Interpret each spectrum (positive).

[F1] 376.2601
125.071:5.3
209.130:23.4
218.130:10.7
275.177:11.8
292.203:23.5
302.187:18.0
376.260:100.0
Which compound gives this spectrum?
Tentatively CC(C)(C)C(=O)Nc1cc(NC(=O)C(C)(C)C)cc(NC(=O)C(C)(C)C)c1 (C21H33N3O3, [M+H]+). Class: Benzene and substituted derivatives. RT 597 s.
Candidates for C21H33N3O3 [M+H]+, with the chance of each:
- CC(C)(C)C(=O)Nc1cc(NC(=O)C(C)(C)C)cc(NC(=O)C(C)(C)C)c1 (68%)
- other (32%)
Peak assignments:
- 125.071: C6H9N2O+
- 209.130: C11H17N2O2+
- 218.130: C12H16N3O+
- 275.177: C16H23N2O2+
- 292.203: C16H26N3O2+
- 302.187: C17H24N3O2+
- 376.260: C21H34N3O3+ (precursor)

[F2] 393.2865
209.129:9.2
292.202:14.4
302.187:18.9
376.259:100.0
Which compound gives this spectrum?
Tentatively CC(C)(C)C(=O)Nc1cc(NC(=O)C(C)(C)C)cc(NC(=O)C(C)(C)C)c1 (C21H33N3O3, [M+NH4]+). Class: Benzene and substituted derivatives. RT 605 s.
Candidates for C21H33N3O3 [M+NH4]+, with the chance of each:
- CC(C)(C)C(=O)Nc1cc(NC(=O)C(C)(C)C)cc(NC(=O)C(C)(C)C)c1 (65%)
- N-[3,5-bis(2-methylbutanoylamino)phenyl]-2-methylbutanamide, CCC(C)C(=O)Nc1cc(NC(=O)C(C)CC)cc(NC(=O)C(C)CC)c1 (5%)
- other (30%)
Peak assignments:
- 209.129: C11H17N2O2+
- 292.202: C16H26N3O2+
- 302.187: C19H26O3+•
- 376.259: C21H34N3O3+

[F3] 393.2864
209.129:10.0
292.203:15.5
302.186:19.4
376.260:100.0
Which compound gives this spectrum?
Tentatively CC(C)(C)C(=O)Nc1cc(NC(=O)C(C)(C)C)cc(NC(=O)C(C)(C)C)c1 (C21H33N3O3, [M+NH4]+). Class: Benzene and substituted derivatives. RT 608 s.
Candidates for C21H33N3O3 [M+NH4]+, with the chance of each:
- CC(C)(C)C(=O)Nc1cc(NC(=O)C(C)(C)C)cc(NC(=O)C(C)(C)C)c1 (65%)
- N-[3,5-bis(2-methylbutanoylamino)phenyl]-2-methylbutanamide, CCC(C)C(=O)Nc1cc(NC(=O)C(C)CC)cc(NC(=O)C(C)CC)c1 (5%)
- other (30%)
Peak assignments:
- 209.129: C11H17N2O2+
- 292.203: C16H26N3O2+
- 302.186: C19H26O3+•
- 376.260: C21H34N3O3+

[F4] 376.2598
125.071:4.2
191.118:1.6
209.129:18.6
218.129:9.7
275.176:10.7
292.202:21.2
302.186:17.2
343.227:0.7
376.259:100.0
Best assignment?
Tentatively CC(C)(C)C(=O)Nc1cc(NC(=O)C(C)(C)C)cc(NC(=O)C(C)(C)C)c1 (C21H33N3O3, [M+H]+). Class: Benzene and substituted derivatives. RT 609 s.
Candidates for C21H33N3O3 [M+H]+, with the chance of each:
- CC(C)(C)C(=O)Nc1cc(NC(=O)C(C)(C)C)cc(NC(=O)C(C)(C)C)c1 (69%)
- other (31%)
Peak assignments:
- 125.071: C6H9N2O+
- 191.118: C11H15N2O+
- 209.129: C11H17N2O2+
- 218.129: C12H16N3O+
- 275.176: C16H23N2O2+
- 292.202: C16H26N3O2+
- 302.186: C17H24N3O2+
- 376.259: C21H34N3O3+ (precursor)

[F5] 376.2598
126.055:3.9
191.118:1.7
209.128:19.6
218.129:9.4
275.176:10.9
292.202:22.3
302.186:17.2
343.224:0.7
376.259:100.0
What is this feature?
Tentatively CC(C)(C)C(=O)Nc1cc(NC(=O)C(C)(C)C)cc(NC(=O)C(C)(C)C)c1 (C21H33N3O3, [M+H]+). Class: Benzene and substituted derivatives. RT 611 s.
Candidates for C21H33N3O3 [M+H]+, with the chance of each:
- CC(C)(C)C(=O)Nc1cc(NC(=O)C(C)(C)C)cc(NC(=O)C(C)(C)C)c1 (69%)
- other (31%)
Peak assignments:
- 126.055: C6H8NO2+
- 191.118: C11H15N2O+
- 209.128: C11H17N2O2+
- 218.129: C12H16N3O+
- 275.176: C16H23N2O2+
- 292.202: C16H26N3O2+
- 302.186: C17H24N3O2+
- 376.259: C21H34N3O3+ (precursor)

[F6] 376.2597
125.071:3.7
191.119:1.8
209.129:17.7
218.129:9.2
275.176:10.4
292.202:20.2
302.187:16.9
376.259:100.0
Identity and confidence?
Tentatively CC(C)(C)C(=O)Nc1cc(NC(=O)C(C)(C)C)cc(NC(=O)C(C)(C)C)c1 (C21H33N3O3, [M+H]+). Class: Benzene and substituted derivatives. RT 612 s.
Candidates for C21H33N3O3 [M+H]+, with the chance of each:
- CC(C)(C)C(=O)Nc1cc(NC(=O)C(C)(C)C)cc(NC(=O)C(C)(C)C)c1 (69%)
- other (31%)
Peak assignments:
- 125.071: C6H9N2O+
- 191.119: C11H15N2O+
- 209.129: C11H17N2O2+
- 218.129: C12H16N3O+
- 275.176: C16H23N2O2+
- 292.202: C16H26N3O2+
- 302.187: C17H24N3O2+
- 376.259: C21H34N3O3+ (precursor)

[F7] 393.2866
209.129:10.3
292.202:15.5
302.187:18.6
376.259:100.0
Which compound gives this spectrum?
Tentatively CC(C)(C)C(=O)Nc1cc(NC(=O)C(C)(C)C)cc(NC(=O)C(C)(C)C)c1 (C21H33N3O3, [M+NH4]+). Class: Benzene and substituted derivatives. RT 620 s.
Candidates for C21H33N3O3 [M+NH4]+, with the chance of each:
- CC(C)(C)C(=O)Nc1cc(NC(=O)C(C)(C)C)cc(NC(=O)C(C)(C)C)c1 (65%)
- N-[3,5-bis(2-methylbutanoylamino)phenyl]-2-methylbutanamide, CCC(C)C(=O)Nc1cc(NC(=O)C(C)CC)cc(NC(=O)C(C)CC)c1 (5%)
- other (30%)
Peak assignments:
- 209.129: C11H17N2O2+
- 292.202: C16H26N3O2+
- 302.187: C19H26O3+•
- 376.259: C21H34N3O3+

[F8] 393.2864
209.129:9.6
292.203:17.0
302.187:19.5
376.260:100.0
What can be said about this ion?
Tentatively CC(C)(C)C(=O)Nc1cc(NC(=O)C(C)(C)C)cc(NC(=O)C(C)(C)C)c1 (C21H33N3O3, [M+NH4]+). Class: Benzene and substituted derivatives. RT 622 s.
Candidates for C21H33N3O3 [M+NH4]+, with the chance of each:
- CC(C)(C)C(=O)Nc1cc(NC(=O)C(C)(C)C)cc(NC(=O)C(C)(C)C)c1 (65%)
- N-[3,5-bis(2-methylbutanoylamino)phenyl]-2-methylbutanamide, CCC(C)C(=O)Nc1cc(NC(=O)C(C)CC)cc(NC(=O)C(C)CC)c1 (5%)
- other (30%)
Peak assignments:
- 209.129: C11H17N2O2+
- 292.203: C16H26N3O2+
- 302.187: C19H26O3+•
- 376.260: C21H34N3O3+

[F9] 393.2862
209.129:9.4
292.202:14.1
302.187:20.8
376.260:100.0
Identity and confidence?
Tentatively CC(C)(C)C(=O)Nc1cc(NC(=O)C(C)(C)C)cc(NC(=O)C(C)(C)C)c1 (C21H33N3O3, [M+NH4]+). Class: Benzene and substituted derivatives. RT 623 s.
Candidates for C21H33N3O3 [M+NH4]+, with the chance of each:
- CC(C)(C)C(=O)Nc1cc(NC(=O)C(C)(C)C)cc(NC(=O)C(C)(C)C)c1 (65%)
- N-[3,5-bis(2-methylbutanoylamino)phenyl]-2-methylbutanamide, CCC(C)C(=O)Nc1cc(NC(=O)C(C)CC)cc(NC(=O)C(C)CC)c1 (5%)
- other (30%)
Peak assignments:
- 209.129: C11H17N2O2+
- 292.202: C16H26N3O2+
- 302.187: C19H26O3+•
- 376.260: C21H34N3O3+

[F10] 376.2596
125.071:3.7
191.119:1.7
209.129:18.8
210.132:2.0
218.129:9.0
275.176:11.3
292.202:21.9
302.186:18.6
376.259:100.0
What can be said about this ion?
Tentatively CC(C)(C)C(=O)Nc1cc(NC(=O)C(C)(C)C)cc(NC(=O)C(C)(C)C)c1 (C21H33N3O3, [M+H]+). Class: Benzene and substituted derivatives. RT 624 s.
Candidates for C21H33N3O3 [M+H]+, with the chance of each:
- CC(C)(C)C(=O)Nc1cc(NC(=O)C(C)(C)C)cc(NC(=O)C(C)(C)C)c1 (69%)
- other (31%)
Peak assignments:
- 125.071: C6H9N2O+
- 191.119: C11H15N2O+
- 209.129: C11H17N2O2+
- 218.129: C12H16N3O+
- 275.176: C16H23N2O2+
- 292.202: C16H26N3O2+
- 302.186: C17H24N3O2+
- 376.259: C21H34N3O3+ (precursor)

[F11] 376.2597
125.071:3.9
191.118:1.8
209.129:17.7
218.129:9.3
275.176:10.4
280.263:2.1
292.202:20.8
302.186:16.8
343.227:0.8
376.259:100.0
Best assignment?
Tentatively CC(C)(C)C(=O)Nc1cc(NC(=O)C(C)(C)C)cc(NC(=O)C(C)(C)C)c1 (C21H33N3O3, [M+H]+). Class: Benzene and substituted derivatives. RT 627 s.
Candidates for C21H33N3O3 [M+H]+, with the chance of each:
- CC(C)(C)C(=O)Nc1cc(NC(=O)C(C)(C)C)cc(NC(=O)C(C)(C)C)c1 (68%)
- other (32%)
Peak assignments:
- 125.071: C6H9N2O+
- 191.118: C11H15N2O+
- 209.129: C11H17N2O2+
- 218.129: C12H16N3O+
- 275.176: C16H23N2O2+
- 280.263: C18H34NO+
- 292.202: C16H26N3O2+
- 302.186: C17H24N3O2+
- 376.259: C21H34N3O3+ (precursor)

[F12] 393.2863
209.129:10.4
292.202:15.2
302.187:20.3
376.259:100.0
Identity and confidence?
Tentatively CC(C)(C)C(=O)Nc1cc(NC(=O)C(C)(C)C)cc(NC(=O)C(C)(C)C)c1 (C21H33N3O3, [M+NH4]+). Class: Benzene and substituted derivatives. RT 637 s.
Candidates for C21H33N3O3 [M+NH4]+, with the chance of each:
- CC(C)(C)C(=O)Nc1cc(NC(=O)C(C)(C)C)cc(NC(=O)C(C)(C)C)c1 (65%)
- N-[3,5-bis(2-methylbutanoylamino)phenyl]-2-methylbutanamide, CCC(C)C(=O)Nc1cc(NC(=O)C(C)CC)cc(NC(=O)C(C)CC)c1 (5%)
- other (30%)
Peak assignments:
- 209.129: C11H17N2O2+
- 292.202: C16H26N3O2+
- 302.187: C19H26O3+•
- 376.259: C21H34N3O3+

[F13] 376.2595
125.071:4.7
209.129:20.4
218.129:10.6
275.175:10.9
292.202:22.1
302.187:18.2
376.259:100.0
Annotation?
Tentatively CC(C)(C)C(=O)Nc1cc(NC(=O)C(C)(C)C)cc(NC(=O)C(C)(C)C)c1 (C21H33N3O3, [M+H]+). Class: Benzene and substituted derivatives. RT 640 s.
Candidates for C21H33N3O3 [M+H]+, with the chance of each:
- CC(C)(C)C(=O)Nc1cc(NC(=O)C(C)(C)C)cc(NC(=O)C(C)(C)C)c1 (68%)
- other (32%)
Peak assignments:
- 125.071: C6H9N2O+
- 209.129: C11H17N2O2+
- 218.129: C12H16N3O+
- 275.175: C16H23N2O2+
- 292.202: C16H26N3O2+
- 302.187: C17H24N3O2+
- 376.259: C21H34N3O3+ (precursor)

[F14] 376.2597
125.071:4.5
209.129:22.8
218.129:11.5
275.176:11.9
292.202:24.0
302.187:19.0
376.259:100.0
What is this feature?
Tentatively CC(C)(C)C(=O)Nc1cc(NC(=O)C(C)(C)C)cc(NC(=O)C(C)(C)C)c1 (C21H33N3O3, [M+H]+). Class: Benzene and substituted derivatives. RT 641 s.
Candidates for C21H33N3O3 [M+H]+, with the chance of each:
- CC(C)(C)C(=O)Nc1cc(NC(=O)C(C)(C)C)cc(NC(=O)C(C)(C)C)c1 (68%)
- other (32%)
Peak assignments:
- 125.071: C6H9N2O+
- 209.129: C11H17N2O2+
- 218.129: C12H16N3O+
- 275.176: C16H23N2O2+
- 292.202: C16H26N3O2+
- 302.187: C17H24N3O2+
- 376.259: C21H34N3O3+ (precursor)

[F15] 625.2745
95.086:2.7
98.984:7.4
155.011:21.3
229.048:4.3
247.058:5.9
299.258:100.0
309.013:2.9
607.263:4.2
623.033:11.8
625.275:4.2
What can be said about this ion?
C24H51O14P2+; most likely C24H50O14P2 as [M+H]+. No structure assigned. Class: Glycerophospholipids. RT 642 s.
Candidates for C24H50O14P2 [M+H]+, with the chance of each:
- CCC(C)CCCCCCCCCCC(=O)OCC(O)COP(=O)(O)OCC(O)COP(=O)(O)OCC(O)CO (in silico) (9%)
- CCCCCCCCCCCCCCC(=O)OCC(O)COP(=O)(O)OCC(O)COP(=O)(O)OCC(O)CO (in silico) (5%)
- CC(C)CCCCCCCCCCCC(=O)OCC(O)COP(=O)(O)OCC(O)COP(=O)(O)OCC(O)CO (in silico) (4%)
- other (82%)
Peak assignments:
- 98.984: H4O4P+
- 155.011: C3H8O5P+
- 229.048: C6H14O7P+
- 247.058: C6H16O8P+
- 299.258: C18H35O3+
- 607.263: C24H49O13P2+
- 625.275: C24H51O14P2+ (precursor)

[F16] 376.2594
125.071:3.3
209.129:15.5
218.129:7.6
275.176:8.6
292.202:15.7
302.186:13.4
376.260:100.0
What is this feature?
Tentatively CC(C)(C)C(=O)Nc1cc(NC(=O)C(C)(C)C)cc(NC(=O)C(C)(C)C)c1 (C21H33N3O3, [M+H]+). Class: Benzene and substituted derivatives. RT 643 s.
Candidates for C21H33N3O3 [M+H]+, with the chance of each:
- CC(C)(C)C(=O)Nc1cc(NC(=O)C(C)(C)C)cc(NC(=O)C(C)(C)C)c1 (68%)
- other (32%)
Peak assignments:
- 125.071: C6H9N2O+
- 209.129: C11H17N2O2+
- 218.129: C12H16N3O+
- 275.176: C16H23N2O2+
- 292.202: C16H26N3O2+
- 302.186: C17H24N3O2+
- 376.260: C21H34N3O3+ (precursor)

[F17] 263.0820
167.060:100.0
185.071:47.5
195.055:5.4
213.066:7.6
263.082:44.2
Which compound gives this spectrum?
Tentatively furan-2-yl(9H-pyrido[3,4-b]indol-1-yl)methanone, O=C(c1ccco1)c1nccc2c1[nH]c1ccccc12 (C16H10N2O2, [M+H]+). RT 658 s.
Candidates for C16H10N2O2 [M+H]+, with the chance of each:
- furan-2-yl(9H-pyrido[3,4-b]indol-1-yl)methanone, O=C(c1ccco1)c1nccc2c1[nH]c1ccccc12 (65%)
- furan-2-yl(pyrrolo[1,2-a]quinoxalin-4-yl)methanone, O=C(c1ccco1)c1nc2ccccc2n2cccc12 (3%)
- other (32%)
Peak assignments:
- 167.060: C11H7N2+
- 195.055: C12H7N2O+
- 213.066: C12H9N2O2+
- 263.082: C16H11N2O2+ (precursor)

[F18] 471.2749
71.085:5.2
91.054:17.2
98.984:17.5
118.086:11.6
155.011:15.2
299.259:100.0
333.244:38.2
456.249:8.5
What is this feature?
A weak lead: LPG 15:0, C21H43O9P, [M+H]+. RT 690 s.
Peak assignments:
- 91.054: C7H7+
- 98.984: H4O4P+
- 155.011: C3H8O5P+
- 299.259: C18H35O3+

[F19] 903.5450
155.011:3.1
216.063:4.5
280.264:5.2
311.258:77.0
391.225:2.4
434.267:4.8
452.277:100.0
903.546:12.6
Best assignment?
Best ion formula, uncertain: C42H85N2O14P2+. Class: Glycerophospholipids. RT 708 s.
Peak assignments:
- 216.063: C5H15NO6P+
- 280.264: C18H34NO+
- 311.258: C19H35O3+
- 452.277: C21H43NO7P+
- 903.546: C42H85N2O14P2+ (precursor)

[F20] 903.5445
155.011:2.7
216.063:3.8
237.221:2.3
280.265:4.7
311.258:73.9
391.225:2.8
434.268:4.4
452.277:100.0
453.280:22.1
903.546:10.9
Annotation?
Best ion formula, uncertain: C42H85N2O14P2+. Class: Glycerophospholipids. RT 709 s.
Peak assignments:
- 280.265: C18H34NO+
- 311.258: C19H35O3+
- 903.546: C42H85N2O14P2+ (precursor)

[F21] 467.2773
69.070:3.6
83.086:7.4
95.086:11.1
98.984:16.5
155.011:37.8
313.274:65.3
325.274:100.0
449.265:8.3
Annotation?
Tentative formulas, best first: C22H44O8P+ (100% of fragment height); C27H40NaO5+ (100% of fragment height). The first would be C22H43O8P as [M+H]+. Under C22H44O8P+: fragments: 449.265 C22H42O7P+, 325.274 C20H37O3+, 313.274 C19H37O3+, 155.011 C3H8O5P+, 98.984 H4O4P+, 95.086 C7H11+, 83.086 C6H11+. RT 730 s.

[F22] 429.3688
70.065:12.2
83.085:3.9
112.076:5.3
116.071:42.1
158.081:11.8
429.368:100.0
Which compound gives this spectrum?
C24H49N2O4+; most likely C24H48N2O4 as [M+H]+. No structure assigned. RT 738 s.
Candidates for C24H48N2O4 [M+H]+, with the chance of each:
- CCCCCCCCCCCCCCCCC(O)CC(=O)NC(CCCN)C(=O)O (in silico) (13%)
- CCCCCCCCCCCCCCCCOC(=O)CN(C)CCN(C)CC(=O)O (3%)
- other (84%)
Peak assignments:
- 70.065: C4H8N+
- 83.085: C6H11+
- 112.076: C6H10NO+
- 116.071: C5H10NO2+
- 158.081: C7H12NO3+
- 429.368: C24H49N2O4+ (precursor)

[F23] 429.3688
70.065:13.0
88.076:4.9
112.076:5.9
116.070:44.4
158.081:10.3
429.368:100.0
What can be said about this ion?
C24H49N2O4+; most likely C24H48N2O4 as [M+H]+. No structure assigned. RT 741 s.
Candidates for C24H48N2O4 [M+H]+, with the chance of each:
- CCCCCCCCCCCCCCCCC(O)CC(=O)NC(CCCN)C(=O)O (in silico) (13%)
- CCCCCCCCCCCCCCCCOC(=O)CN(C)CCN(C)CC(=O)O (3%)
- other (84%)
Peak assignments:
- 70.065: C4H8N+
- 88.076: C4H10NO+
- 112.076: C6H10NO+
- 116.070: C5H10NO2+
- 158.081: C7H12NO3+
- 429.368: C24H49N2O4+ (precursor)

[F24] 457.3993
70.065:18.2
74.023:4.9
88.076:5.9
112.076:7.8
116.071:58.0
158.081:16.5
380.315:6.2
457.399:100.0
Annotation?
Tentative formulas, best first: C26H53N2O4+ (100% of fragment height). The first would be C26H52N2O4 as [M+H]+. Under C26H53N2O4+: fragments: 380.315 C23H42NO3+, 158.081 C7H12NO3+, 116.071 C5H10NO2+, 112.076 C6H10NO+, 88.076 C4H10NO+, 74.023 C2H4NO2+, 70.065 C4H8N+. RT 800 s.

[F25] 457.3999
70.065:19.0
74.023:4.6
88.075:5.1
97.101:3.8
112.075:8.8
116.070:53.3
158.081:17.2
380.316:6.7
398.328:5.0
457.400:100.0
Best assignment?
Tentative formulas, best first: C26H53N2O4+ (94% of fragment height). The first would be C26H52N2O4 as [M+H]+. Under C26H53N2O4+: assigned ions: 398.328 C23H44NO4+, 380.316 C23H42NO3+, 158.081 C7H12NO3+, 116.070 C5H10NO2+, 112.075 C6H10NO+, 97.101 C7H13+, 88.075 C4H10NO+, 74.023 C2H4NO2+, 70.065 C4H8N+. RT 801 s.

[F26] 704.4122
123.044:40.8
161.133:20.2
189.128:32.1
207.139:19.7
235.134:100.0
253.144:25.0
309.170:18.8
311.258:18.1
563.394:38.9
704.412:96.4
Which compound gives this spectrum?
Best ion formula, uncertain: C35H63NO11P+. Class: Glycerophospholipids. RT 810 s.
Peak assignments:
- 123.044: C7H7O2+
- 161.133: C12H17+
- 189.128: C13H17O+
- 207.139: C13H19O2+
- 235.134: C14H19O3+
- 253.144: C14H21O4+
- 309.170: C17H25O5+
- 311.258: C19H35O3+
- 563.394: C33H55O7+
- 704.412: C35H63NO11P+ (precursor)

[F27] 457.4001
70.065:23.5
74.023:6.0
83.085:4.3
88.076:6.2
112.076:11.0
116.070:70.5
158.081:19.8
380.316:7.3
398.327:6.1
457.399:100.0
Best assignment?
Tentative formulas, best first: C26H53N2O4+ (97% of fragment height). The first would be C26H52N2O4 as [M+H]+. Under C26H53N2O4+: peaks explained: 398.327 C23H44NO4+, 380.316 C23H42NO3+, 158.081 C7H12NO3+, 116.070 C5H10NO2+, 112.076 C6H10NO+, 88.076 C4H10NO+, 83.085 C6H11+, 74.023 C2H4NO2+, 70.065 C4H8N+. RT 815 s.

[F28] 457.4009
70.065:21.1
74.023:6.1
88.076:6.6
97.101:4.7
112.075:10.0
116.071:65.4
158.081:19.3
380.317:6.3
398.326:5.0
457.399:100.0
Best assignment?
Tentative formulas, best first: C26H53N2O4+ (97% of fragment height). The first would be C26H52N2O4 as [M+H]+. Under C26H53N2O4+: fragments: 398.326 C23H44NO4+, 380.317 C23H42NO3+, 158.081 C7H12NO3+, 116.071 C5H10NO2+, 112.075 C6H10NO+, 97.101 C7H13+, 88.076 C4H10NO+, 74.023 C2H4NO2+, 70.065 C4H8N+. RT 816 s.

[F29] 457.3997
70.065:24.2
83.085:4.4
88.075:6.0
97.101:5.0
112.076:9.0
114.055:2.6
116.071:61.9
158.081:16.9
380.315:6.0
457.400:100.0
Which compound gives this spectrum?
Tentative formulas, best first: C26H53N2O4+ (96% of fragment height). The first would be C26H52N2O4 as [M+H]+. Under C26H53N2O4+: peaks explained: 380.315 C23H42NO3+, 158.081 C7H12NO3+, 116.071 C5H10NO2+, 114.055 C5H8NO2+, 112.076 C6H10NO+, 97.101 C7H13+, 88.075 C4H10NO+, 83.085 C6H11+, 70.065 C4H8N+. RT 818 s.

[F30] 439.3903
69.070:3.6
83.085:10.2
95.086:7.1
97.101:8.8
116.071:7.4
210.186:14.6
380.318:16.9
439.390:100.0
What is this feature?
Best ion formula, uncertain: C26H51N2O3+. RT 872 s.
Peak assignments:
- 69.070: C5H9+
- 83.085: C6H11+
- 95.086: C7H11+
- 97.101: C7H13+
- 116.071: C5H10NO2+
- 210.186: C13H24NO+
- 380.318: C23H42NO3+
- 439.390: C26H51N2O3+ (precursor)

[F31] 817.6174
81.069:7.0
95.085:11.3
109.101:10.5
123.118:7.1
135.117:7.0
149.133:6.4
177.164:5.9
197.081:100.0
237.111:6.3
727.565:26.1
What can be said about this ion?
By mass alone: 149.133 C11H17+, 135.117 C10H15+, 123.118 C9H15+, 109.101 C8H13+, 95.085 C7H11+, 81.069 C6H9+. RT 910 s.

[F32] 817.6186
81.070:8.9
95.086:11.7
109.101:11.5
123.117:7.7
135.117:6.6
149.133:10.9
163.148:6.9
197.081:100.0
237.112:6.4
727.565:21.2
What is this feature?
By mass alone: 163.148 C12H19+, 149.133 C11H17+, 135.117 C10H15+, 123.117 C9H15+, 109.101 C8H13+, 95.086 C7H11+, 81.070 C6H9+. RT 911 s.

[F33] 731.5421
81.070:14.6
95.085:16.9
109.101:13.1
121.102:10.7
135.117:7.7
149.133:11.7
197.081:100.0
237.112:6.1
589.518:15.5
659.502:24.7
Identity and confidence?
Best ion formula, uncertain: C40H77NO8P+. The selected precursor is its M+1 isotope peak. RT 921 s.

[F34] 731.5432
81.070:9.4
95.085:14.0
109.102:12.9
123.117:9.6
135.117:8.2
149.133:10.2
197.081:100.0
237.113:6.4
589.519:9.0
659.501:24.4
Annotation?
By mass alone: 149.133 C11H17+, 135.117 C10H15+, 123.117 C9H15+, 109.102 C8H13+, 95.085 C7H11+, 81.070 C6H9+. Tentative formulas, best first: C44H75O8+ (100% of fragment height). RT 922 s.

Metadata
Organism or sample type: Vibrio
Acquired on: impact II
Study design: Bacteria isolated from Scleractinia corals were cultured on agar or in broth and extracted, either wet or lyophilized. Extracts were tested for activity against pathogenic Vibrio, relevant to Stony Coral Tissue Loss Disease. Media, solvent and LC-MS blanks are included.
Sample metadata: extract: Wet; medium: agar; strain: Cn-5-10
Title: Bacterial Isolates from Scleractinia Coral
